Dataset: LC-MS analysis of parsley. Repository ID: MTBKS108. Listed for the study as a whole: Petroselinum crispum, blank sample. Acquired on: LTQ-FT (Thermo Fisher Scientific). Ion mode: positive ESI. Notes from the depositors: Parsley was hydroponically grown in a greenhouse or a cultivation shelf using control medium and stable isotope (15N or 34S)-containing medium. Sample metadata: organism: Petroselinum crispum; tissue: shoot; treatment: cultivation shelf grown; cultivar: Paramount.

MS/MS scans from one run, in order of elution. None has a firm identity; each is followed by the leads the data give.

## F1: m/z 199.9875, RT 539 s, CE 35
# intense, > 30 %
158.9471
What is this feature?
Likely inorganic or metal-containing ion.

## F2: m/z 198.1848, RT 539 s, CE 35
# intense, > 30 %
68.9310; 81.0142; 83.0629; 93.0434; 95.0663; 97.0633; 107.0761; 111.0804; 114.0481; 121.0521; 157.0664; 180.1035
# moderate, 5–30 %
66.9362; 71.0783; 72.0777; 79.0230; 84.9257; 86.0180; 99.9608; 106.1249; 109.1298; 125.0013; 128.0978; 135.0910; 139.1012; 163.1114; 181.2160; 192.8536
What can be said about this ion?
Tentative composition C12H24NO+. A better scan would help confirm this. Some main peaks are unassigned, so the spectrum may be mixed. The spectrum may be mixed.

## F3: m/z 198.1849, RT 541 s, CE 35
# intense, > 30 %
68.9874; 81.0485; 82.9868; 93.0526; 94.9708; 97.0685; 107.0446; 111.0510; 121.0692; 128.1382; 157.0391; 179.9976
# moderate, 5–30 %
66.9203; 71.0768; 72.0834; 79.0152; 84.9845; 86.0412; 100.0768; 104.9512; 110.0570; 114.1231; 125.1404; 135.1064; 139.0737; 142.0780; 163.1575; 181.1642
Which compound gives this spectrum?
Tentative composition C12H24NO+. Some main peaks are unassigned, so the spectrum may be mixed.

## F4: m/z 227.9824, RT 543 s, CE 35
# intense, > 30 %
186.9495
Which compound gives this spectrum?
Likely inorganic or metal-containing ion. A better scan would help confirm this.

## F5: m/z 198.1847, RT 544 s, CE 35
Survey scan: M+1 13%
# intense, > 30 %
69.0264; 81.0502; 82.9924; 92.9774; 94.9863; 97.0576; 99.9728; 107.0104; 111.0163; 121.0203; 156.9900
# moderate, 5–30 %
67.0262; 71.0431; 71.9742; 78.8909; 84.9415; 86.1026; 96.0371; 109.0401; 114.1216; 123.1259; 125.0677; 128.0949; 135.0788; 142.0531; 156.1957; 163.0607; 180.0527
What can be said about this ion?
Tentative composition C12H24NO+. A better scan would help confirm this. Some main peaks are unassigned, so the spectrum may be mixed.

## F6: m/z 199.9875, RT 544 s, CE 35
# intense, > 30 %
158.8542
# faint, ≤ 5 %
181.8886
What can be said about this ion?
Likely inorganic or metal-containing ion. The spectrum may be mixed.

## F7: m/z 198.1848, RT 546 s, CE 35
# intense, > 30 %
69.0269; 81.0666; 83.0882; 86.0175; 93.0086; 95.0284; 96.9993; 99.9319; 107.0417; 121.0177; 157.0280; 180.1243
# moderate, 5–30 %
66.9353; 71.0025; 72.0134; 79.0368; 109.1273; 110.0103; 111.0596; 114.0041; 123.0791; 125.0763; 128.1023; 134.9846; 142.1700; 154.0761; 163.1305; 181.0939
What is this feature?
Tentative composition C12H24NO+. Some main peaks are unassigned, so the spectrum may be mixed.

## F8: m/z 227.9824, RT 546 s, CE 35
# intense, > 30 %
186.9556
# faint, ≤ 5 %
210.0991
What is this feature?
Likely inorganic or metal-containing ion.

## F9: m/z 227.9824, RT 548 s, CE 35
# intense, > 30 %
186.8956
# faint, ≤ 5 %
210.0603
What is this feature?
Likely inorganic or metal-containing ion.

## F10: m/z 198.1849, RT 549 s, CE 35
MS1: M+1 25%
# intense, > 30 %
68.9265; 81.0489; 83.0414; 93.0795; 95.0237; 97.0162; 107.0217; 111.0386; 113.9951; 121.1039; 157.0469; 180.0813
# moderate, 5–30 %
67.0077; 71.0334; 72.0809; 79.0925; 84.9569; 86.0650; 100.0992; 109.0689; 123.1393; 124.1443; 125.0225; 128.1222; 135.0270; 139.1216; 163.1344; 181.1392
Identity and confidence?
Tentative composition C12H24NO+. A better scan would help confirm this. Some main peaks are unassigned, so the spectrum may be mixed.

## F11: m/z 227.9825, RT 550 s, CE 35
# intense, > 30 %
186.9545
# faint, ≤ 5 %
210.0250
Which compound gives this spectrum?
Likely inorganic or metal-containing ion. A better scan would help confirm this.

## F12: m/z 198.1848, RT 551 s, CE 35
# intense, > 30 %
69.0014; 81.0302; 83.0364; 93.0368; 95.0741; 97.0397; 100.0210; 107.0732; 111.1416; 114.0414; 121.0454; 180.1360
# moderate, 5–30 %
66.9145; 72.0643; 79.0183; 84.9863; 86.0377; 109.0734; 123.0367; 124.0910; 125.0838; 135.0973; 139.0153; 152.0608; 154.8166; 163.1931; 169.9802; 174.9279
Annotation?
Tentative composition C12H24NO+. A better scan would help confirm this. Some main peaks are unassigned, so the spectrum may be mixed.

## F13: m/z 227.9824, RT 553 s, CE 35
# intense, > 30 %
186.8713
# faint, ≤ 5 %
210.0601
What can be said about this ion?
Likely inorganic or metal-containing ion.

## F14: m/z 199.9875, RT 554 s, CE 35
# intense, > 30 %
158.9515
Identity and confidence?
Likely inorganic or metal-containing ion.

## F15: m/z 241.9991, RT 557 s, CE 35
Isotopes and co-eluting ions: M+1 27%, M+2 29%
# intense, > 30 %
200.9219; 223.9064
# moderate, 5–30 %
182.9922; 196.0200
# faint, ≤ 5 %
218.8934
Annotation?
Likely inorganic or metal-containing ion.

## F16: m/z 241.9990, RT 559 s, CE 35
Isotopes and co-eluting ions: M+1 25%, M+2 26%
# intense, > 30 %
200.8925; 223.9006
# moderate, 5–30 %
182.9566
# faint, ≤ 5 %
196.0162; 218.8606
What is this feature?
Likely inorganic or metal-containing ion. A better scan would help confirm this.

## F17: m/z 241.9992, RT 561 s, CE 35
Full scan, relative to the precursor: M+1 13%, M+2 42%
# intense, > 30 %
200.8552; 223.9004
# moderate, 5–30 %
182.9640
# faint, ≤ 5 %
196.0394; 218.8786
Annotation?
Likely inorganic or metal-containing ion.

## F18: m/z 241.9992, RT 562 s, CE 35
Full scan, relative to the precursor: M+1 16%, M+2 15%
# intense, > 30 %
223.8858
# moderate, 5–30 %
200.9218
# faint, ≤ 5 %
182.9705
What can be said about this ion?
Likely inorganic or metal-containing ion. A better scan would help confirm this.

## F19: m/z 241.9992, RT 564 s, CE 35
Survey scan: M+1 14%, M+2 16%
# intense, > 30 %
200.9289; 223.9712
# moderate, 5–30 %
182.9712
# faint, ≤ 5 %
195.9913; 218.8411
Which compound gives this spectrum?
Likely inorganic or metal-containing ion.
